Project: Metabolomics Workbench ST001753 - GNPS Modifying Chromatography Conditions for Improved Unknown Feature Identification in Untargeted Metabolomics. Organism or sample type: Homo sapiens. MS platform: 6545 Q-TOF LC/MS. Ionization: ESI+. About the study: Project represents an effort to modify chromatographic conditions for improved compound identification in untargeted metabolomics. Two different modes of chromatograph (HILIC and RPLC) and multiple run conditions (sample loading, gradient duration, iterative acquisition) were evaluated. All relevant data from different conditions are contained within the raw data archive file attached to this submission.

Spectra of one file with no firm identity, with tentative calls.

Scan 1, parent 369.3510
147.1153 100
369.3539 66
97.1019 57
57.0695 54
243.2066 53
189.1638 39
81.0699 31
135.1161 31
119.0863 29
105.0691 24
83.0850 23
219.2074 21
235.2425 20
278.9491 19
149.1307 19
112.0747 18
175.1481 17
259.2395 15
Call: By mass alone: 135.1161 C10H15+, 105.0691 C8H9+, 97.1019 C7H13+, 83.0850 C6H11+, 81.0699 C6H9+, 57.0695 C4H9+. Formula: undetermined. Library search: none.

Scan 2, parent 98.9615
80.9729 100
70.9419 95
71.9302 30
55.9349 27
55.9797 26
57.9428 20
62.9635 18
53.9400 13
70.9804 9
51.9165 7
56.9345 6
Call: Reads as inorganic or metal-containing ion.

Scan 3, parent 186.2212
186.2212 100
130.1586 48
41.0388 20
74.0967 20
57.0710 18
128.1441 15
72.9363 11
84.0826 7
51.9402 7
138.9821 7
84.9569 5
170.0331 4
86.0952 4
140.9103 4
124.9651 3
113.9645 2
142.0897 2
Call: Ion formula probably C12H28N+. The call may need more than this one scan.
Peaks:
  186.2212: C12H28N+ precursor
  130.1586: C8H20N+ loss of C4H8
  128.1441: C8H18N+ loss of C4H10
  86.0952: C5H12N+ loss of C7H16
  74.0967: C4H12N+ loss of C8H16
  41.0388: C3H5+ loss of C9H23N

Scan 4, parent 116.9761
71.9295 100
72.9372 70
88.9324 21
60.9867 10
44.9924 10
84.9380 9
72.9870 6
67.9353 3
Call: Reads as inorganic or metal-containing ion.

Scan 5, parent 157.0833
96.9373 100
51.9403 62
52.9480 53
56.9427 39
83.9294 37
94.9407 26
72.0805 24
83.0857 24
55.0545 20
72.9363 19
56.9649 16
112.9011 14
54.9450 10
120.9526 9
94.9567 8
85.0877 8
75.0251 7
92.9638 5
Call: Reads as inorganic or metal-containing ion.

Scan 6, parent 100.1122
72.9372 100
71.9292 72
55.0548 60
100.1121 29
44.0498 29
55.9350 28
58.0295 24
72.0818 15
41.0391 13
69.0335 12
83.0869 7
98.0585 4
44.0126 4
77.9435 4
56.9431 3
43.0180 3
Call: C6H14N+; most likely C6H13N as [M+H]+. No structure assigned. Some main peaks are unassigned, so the spectrum may be mixed.

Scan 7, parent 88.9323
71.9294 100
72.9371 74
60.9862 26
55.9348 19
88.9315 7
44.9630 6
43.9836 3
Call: Reads as inorganic or metal-containing ion.

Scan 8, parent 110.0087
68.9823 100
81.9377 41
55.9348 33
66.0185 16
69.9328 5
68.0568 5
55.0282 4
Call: Reads as inorganic or metal-containing ion.

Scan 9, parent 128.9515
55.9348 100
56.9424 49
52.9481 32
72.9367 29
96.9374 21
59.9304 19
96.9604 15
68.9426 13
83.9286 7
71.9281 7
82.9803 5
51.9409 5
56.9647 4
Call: Reads as inorganic or metal-containing ion.

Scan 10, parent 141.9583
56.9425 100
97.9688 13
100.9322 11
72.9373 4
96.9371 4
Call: Reads as inorganic or metal-containing ion.

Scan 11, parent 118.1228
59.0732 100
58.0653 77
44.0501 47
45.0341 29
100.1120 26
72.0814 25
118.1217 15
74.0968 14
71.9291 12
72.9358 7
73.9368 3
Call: Likely N,N-Diethylethanolamine, CCN(CC)CCO (C6H15NO, [M+H]+). Class: Organonitrogen compounds.
Peaks:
  118.1217: C6H16NO+ precursor
  100.1120: C6H14N+ loss of H2O
  74.0968: C4H12N+ loss of C2H4O
  72.0814: C4H10N+ loss of C2H6O
  58.0653: C3H8N+ loss of C3H8O
  45.0341: C2H5O+ loss of C4H11N
  44.0501: C2H6N+ loss of C4H10O
Candidates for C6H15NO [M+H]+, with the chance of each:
  N,N-Diethylethanolamine, CCN(CC)CCO 0.80
  something else 0.20

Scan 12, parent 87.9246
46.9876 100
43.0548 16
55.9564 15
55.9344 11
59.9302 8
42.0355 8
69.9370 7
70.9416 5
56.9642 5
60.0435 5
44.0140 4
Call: Reads as inorganic or metal-containing ion.

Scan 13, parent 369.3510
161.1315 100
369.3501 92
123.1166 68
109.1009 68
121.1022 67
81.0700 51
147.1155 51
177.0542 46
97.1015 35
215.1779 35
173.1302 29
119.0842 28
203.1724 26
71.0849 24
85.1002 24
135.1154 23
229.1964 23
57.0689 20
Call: Candidate ion formulas, none certain: C27H45+ 0.65. Assuming C27H45+: main product ions: 215.1779 C16H23+, 161.1315 C12H17+, 147.1155 C11H15+, 123.1166 C9H15+, 109.1009 C8H13+, 97.1015 C7H13+, 85.1002 C6H13+, 81.0700 C6H9+, 71.0849 C5H11+, 57.0689 C4H9+. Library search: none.

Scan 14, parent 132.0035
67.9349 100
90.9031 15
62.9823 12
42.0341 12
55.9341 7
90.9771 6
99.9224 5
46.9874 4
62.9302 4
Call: Reads as inorganic or metal-containing ion.

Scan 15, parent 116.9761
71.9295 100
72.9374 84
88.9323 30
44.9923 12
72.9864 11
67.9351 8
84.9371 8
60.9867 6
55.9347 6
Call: Reads as inorganic or metal-containing ion.

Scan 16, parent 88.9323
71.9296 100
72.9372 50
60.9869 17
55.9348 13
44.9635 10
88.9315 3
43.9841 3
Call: Reads as inorganic or metal-containing ion.

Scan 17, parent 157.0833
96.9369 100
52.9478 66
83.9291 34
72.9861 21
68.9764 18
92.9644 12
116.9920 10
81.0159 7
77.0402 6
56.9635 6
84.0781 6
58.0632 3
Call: Reads as inorganic or metal-containing ion.

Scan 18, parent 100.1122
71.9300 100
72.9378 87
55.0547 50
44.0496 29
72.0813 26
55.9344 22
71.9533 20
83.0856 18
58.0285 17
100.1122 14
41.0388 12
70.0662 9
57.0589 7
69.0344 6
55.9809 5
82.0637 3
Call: C6H14N+; most likely C6H13N as [M+H]+. No structure assigned. Some main peaks are unassigned, so the spectrum may be mixed.

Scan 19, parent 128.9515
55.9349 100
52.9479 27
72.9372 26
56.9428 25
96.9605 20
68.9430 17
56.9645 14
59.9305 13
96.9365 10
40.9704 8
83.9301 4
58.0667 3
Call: Reads as inorganic or metal-containing ion.

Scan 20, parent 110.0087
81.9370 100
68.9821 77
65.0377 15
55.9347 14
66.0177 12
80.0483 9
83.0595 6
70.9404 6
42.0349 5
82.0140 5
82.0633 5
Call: Reads as inorganic or metal-containing ion.

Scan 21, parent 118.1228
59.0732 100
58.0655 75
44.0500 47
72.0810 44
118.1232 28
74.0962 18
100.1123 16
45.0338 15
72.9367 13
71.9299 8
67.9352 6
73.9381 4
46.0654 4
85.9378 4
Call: Likely N,N-Diethylethanolamine, CCN(CC)CCO (C6H15NO, [M+H]+).
Peaks:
  118.1232: C6H16NO+ precursor
  100.1123: C6H14N+ loss of H2O
  74.0962: C4H12N+ loss of C2H4O
  72.0810: C4H10N+ loss of C2H6O
  58.0655: C3H8N+ loss of C3H8O
  45.0338: C2H5O+ loss of C4H11N
  44.0500: C2H6N+ loss of C4H10O
Candidates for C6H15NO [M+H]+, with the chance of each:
  N,N-Diethylethanolamine, CCN(CC)CCO 0.79
  something else 0.21

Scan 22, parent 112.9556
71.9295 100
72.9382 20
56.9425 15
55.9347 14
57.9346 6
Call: Reads as inorganic or metal-containing ion.

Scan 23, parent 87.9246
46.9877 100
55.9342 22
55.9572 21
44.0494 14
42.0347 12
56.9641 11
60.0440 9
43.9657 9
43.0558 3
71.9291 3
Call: Reads as inorganic or metal-containing ion.

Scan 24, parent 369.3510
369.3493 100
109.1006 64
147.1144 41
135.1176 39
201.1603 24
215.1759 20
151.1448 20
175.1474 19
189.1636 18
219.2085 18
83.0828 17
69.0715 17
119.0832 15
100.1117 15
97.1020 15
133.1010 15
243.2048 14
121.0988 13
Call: Ion formula C27H45+; adduct and structure open.

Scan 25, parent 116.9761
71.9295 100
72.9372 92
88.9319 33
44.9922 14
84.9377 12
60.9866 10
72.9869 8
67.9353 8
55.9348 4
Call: Reads as inorganic or metal-containing ion.
